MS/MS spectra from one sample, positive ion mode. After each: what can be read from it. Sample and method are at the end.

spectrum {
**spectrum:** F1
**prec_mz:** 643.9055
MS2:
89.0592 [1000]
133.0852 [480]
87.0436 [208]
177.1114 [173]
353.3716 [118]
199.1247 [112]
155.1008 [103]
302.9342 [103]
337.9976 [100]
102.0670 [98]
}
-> No annotation. The spectrum may be mixed. Elutes at 279 s. CE 35.

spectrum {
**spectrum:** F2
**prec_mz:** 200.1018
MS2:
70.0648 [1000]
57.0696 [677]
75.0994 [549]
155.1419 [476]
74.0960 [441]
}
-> Likely formula C8H13N3O3 ([M+H]+, ion C8H14N3O3+). Class: Carboxylic acids and derivatives. This scan alone may not settle the call. The spectrum may be mixed. Elutes at 278 s. CE 35.
Peaks:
- 57.0696 C4H9+
- 70.0648 C4H8N+
- 74.0960 C4H12N+
Possible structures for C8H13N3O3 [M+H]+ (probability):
- 0.38 1-(2-formamidoacetyl)pyrrolidine-2-carboxamide, NC(=O)C1CCCN1C(=O)CNC=O
- 0.62 something else

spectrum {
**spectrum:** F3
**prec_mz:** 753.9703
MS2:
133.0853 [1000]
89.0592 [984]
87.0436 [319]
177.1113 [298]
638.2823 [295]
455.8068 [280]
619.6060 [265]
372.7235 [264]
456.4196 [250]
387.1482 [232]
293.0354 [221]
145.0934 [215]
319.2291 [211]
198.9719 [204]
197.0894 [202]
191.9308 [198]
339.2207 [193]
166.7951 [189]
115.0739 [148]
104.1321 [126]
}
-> Not annotated. The spectrum may be mixed. Elutes at 279 s. CE 35.

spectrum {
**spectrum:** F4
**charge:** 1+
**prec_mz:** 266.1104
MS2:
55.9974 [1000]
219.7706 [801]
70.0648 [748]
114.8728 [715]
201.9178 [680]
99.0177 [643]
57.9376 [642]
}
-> The ion is C10H17N3NaO4+. This ion alone may not settle the call. Much of the strong signal is not assigned to this ion. Elutes at 277 s. CE 35.

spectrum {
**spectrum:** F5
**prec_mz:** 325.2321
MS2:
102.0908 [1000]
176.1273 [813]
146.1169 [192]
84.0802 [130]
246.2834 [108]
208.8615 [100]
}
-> Formula candidates: C14H33N2O6+ (score 0.21, explains 81%). Elutes at 278 s. CE 35.

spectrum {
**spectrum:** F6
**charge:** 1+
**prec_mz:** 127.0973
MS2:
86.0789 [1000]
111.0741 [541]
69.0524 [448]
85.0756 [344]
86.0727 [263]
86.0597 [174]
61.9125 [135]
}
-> Tentative composition C5H11N4+. Much of the strong signal is not assigned to this ion. Elutes at 279 s. CE 35.

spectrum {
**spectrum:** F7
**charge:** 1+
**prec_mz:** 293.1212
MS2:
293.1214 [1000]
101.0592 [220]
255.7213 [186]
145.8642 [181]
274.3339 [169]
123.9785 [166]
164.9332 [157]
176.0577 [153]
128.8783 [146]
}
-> Tentative composition C11H18N4NaO4+. This scan alone may not settle the call. Elutes at 278 s. CE 35.

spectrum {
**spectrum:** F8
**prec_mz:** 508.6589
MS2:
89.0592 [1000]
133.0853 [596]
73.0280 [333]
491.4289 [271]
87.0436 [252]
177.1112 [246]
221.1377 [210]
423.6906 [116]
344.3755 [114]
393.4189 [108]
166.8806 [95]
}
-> No annotation. The spectrum may be mixed. Elutes at 279 s. CE 35.

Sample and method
MS platform: Obitrap ID-X Tribrid
Method: HILIC, positive ESI, metabolomics
Run type: pooled QC
Sample: material: Bone
Study: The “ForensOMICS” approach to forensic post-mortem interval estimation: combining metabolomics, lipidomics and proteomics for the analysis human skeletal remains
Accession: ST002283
